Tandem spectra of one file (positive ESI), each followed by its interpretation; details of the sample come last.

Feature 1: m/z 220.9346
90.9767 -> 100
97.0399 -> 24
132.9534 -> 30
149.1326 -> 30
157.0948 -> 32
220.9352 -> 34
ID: Formula: undetermined. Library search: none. The spectrum may be mixed. Elutes at 25.0 min. CE 21.

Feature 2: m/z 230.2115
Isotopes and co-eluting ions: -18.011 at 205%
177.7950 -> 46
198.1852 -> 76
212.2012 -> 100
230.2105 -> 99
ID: Ion C13H28NO2+, likely [M+H]+ of C13H27NO2; structure open. Confidence 0.86. Elutes at 25.0 min. CE 21.
Peaks:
198.1852 C12H24NO+ loss of CH4O
212.2012 C13H26NO+ loss of H2O
230.2105 precursor

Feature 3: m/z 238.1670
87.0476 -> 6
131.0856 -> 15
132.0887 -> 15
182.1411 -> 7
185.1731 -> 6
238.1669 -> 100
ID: The ion is C18H21+. What was isolated is the M+1 isotope of that ion. Elutes at 25.0 min. CE 21.

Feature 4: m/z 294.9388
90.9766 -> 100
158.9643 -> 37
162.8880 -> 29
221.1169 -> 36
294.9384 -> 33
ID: Reads as inorganic or metal-containing ion. Confidence 0.65. Elutes at 25.0 min. CE 21.

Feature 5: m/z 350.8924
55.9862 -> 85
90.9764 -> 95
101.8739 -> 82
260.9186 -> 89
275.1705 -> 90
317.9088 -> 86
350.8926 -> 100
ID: Reads as inorganic or metal-containing ion. Confidence 0.65. Elutes at 25.0 min. CE 21.

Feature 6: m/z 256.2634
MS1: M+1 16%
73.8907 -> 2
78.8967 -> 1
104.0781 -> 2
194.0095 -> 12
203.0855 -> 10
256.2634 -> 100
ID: Tentative composition C16H34NO+. Elutes at 25.0 min. CE 21.

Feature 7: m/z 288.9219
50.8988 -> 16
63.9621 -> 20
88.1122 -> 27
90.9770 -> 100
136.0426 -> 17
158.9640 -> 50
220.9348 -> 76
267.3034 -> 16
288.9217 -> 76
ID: Reads as inorganic or metal-containing ion. Confidence 0.80. Elutes at 25.0 min. CE 21.

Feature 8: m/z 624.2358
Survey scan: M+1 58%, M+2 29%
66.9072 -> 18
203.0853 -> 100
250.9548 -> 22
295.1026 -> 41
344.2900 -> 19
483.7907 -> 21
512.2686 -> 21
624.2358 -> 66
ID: Formula: undetermined. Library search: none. Elutes at 25.0 min. CE 21.

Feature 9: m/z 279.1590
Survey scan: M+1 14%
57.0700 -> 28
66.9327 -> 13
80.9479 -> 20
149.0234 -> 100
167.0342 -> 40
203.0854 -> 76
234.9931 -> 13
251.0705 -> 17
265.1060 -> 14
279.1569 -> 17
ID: The ion is C16H23O4+. A better scan would help confirm this. Elutes at 25.0 min. CE 21.

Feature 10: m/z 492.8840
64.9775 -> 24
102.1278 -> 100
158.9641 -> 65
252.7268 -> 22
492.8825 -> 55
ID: Reads as inorganic or metal-containing ion. Confidence 0.65. The spectrum may be mixed. Elutes at 25.0 min. CE 21.

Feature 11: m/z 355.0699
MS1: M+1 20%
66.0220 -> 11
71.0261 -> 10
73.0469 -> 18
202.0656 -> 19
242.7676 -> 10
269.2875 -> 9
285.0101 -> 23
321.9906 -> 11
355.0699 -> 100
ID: Reads as siloxane background ion. A better scan would help confirm this. Confidence 0.93. Elutes at 25.0 min. CE 21.

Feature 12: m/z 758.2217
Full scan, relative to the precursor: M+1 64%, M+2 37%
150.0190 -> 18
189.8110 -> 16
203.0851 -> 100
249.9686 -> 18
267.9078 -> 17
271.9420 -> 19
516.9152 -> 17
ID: Reads as siloxane background ion. A better scan would help confirm this. Confidence 0.93. Elutes at 25.0 min. CE 21.

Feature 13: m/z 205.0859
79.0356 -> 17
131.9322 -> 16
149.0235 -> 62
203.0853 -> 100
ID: Tentative composition C12H13O3+. Elutes at 25.0 min. CE 21.

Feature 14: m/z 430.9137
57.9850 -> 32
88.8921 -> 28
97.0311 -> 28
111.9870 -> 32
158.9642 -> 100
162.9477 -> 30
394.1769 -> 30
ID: Reads as inorganic or metal-containing ion. Confidence 0.65. The spectrum may be mixed. Elutes at 25.0 min. CE 21.

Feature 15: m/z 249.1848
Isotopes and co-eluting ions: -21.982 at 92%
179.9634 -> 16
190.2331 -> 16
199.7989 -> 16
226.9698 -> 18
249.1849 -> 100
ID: Tentative composition C16H25O2+. Elutes at 25.0 min. CE 21.

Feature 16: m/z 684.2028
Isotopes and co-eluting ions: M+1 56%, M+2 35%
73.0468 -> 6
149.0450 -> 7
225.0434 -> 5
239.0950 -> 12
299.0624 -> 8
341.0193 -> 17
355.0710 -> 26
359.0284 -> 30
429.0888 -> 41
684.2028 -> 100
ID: Reads as siloxane background ion. Confidence 0.95. Elutes at 25.0 min. CE 21.

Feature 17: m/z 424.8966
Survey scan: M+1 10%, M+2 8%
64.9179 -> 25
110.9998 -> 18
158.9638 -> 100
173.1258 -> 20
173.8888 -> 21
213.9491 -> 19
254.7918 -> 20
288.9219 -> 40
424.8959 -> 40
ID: Reads as inorganic or metal-containing ion. Confidence 0.65. Elutes at 25.0 min. CE 21.

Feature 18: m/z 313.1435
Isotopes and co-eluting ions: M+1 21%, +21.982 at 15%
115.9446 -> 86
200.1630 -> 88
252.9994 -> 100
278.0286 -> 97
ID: Tentative composition C19H21O4+. A better scan would help confirm this. Much of the strong signal is not assigned to this ion. Elutes at 25.0 min. CE 21.

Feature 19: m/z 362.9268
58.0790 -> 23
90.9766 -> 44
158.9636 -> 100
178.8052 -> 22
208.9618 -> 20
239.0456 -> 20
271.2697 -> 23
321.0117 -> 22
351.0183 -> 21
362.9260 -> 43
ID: Likely salt cluster ion: C5HO6F6Na4+. A better scan would help confirm this. Confidence 0.86. Elutes at 25.0 min. CE 21.

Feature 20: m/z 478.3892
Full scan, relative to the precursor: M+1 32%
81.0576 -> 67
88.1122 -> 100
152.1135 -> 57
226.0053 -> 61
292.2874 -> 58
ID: Tentative composition C29H52NO4+. Elutes at 25.0 min. CE 21.

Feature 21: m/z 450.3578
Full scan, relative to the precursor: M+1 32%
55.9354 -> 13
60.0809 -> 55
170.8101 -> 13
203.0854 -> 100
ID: Tentative composition C27H48NO4+. A better scan would help confirm this. Elutes at 25.0 min. CE 21.

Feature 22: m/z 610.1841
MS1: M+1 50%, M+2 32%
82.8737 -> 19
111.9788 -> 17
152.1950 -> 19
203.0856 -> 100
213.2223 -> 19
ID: Reads as siloxane background ion. A better scan would help confirm this. Confidence 0.93. Elutes at 25.1 min. CE 21.

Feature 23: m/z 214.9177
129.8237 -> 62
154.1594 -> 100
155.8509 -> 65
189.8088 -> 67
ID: Reads as inorganic or metal-containing ion. Confidence 0.65. Elutes at 25.1 min. CE 21.

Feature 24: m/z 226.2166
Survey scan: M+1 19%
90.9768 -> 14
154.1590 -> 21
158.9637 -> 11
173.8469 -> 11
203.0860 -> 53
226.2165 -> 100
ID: Tentative composition C14H28NO+. A better scan would help confirm this. Elutes at 25.1 min. CE 21.

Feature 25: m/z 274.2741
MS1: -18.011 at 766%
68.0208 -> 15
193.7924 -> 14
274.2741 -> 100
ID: Tentative composition C16H36NO2+. A better scan would help confirm this. Elutes at 25.1 min. CE 21.

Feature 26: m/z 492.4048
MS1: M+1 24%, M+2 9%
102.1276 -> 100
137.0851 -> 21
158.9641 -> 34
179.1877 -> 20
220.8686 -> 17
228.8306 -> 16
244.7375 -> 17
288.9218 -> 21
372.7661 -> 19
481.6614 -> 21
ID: Tentative composition C30H54NO4+. A better scan would help confirm this. Much of the strong signal is not assigned to this ion. Elutes at 25.1 min. CE 21.

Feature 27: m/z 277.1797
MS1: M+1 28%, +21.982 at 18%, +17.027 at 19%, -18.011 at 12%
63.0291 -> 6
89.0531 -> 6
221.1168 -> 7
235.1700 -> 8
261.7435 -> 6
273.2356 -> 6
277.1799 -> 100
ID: Tentative composition C17H25O3+. Elutes at 25.1 min. CE 21.

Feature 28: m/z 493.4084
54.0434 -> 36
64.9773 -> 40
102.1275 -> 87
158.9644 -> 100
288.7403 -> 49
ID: Tentative composition C30H54NO4+. What was isolated is the M+1 isotope of that ion. The spectrum may be mixed. Elutes at 25.1 min. CE 21.

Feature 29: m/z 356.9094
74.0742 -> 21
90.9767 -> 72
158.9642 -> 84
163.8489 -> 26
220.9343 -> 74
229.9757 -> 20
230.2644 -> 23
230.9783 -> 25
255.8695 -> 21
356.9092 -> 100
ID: Reads as inorganic or metal-containing ion. Confidence 0.65. Elutes at 25.1 min. CE 21.

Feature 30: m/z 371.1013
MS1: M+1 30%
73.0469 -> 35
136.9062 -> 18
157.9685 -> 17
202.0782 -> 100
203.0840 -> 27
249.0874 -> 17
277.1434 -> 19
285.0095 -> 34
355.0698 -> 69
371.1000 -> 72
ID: Reads as siloxane background ion. A better scan would help confirm this. Confidence 0.93. Elutes at 25.1 min. CE 21.

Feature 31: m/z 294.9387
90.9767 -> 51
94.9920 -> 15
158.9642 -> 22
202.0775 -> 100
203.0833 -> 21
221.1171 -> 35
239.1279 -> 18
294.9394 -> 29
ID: Likely salt cluster ion: C4O4F6Na3+. Confidence 0.95. Elutes at 25.1 min. CE 21.

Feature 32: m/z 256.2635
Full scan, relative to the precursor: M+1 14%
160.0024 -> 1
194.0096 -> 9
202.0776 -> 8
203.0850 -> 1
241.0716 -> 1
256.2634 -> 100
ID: Tentative composition C16H34NO+. Another ion of the same compound would help confirm this. Elutes at 25.1 min. CE 21.

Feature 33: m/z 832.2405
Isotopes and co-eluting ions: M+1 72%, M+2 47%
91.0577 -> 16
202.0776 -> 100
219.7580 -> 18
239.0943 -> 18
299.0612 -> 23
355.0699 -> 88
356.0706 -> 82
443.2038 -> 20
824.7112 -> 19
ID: Reads as siloxane background ion. A better scan would help confirm this. Confidence 0.93. Elutes at 25.1 min. CE 21.

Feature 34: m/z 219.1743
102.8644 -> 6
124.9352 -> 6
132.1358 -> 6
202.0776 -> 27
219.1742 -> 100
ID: Tentative composition C15H23O+. A better scan would help confirm this. Elutes at 25.1 min. CE 21.

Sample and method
Sample origin: Homo sapiens; human cytomegalovirus
Mass spectrometer: Thermo Orbitrap Exploris 240
Run details: method: positive mode, reversed phase C18; strain: primary human foreskin fibroblasts (HFF); time: 72 hours post infection; treatment: HCMV infection with vehicle (water); material: cultured primary fibroblast cells; sample source: Primary human fibroblast cells (HFF)
Data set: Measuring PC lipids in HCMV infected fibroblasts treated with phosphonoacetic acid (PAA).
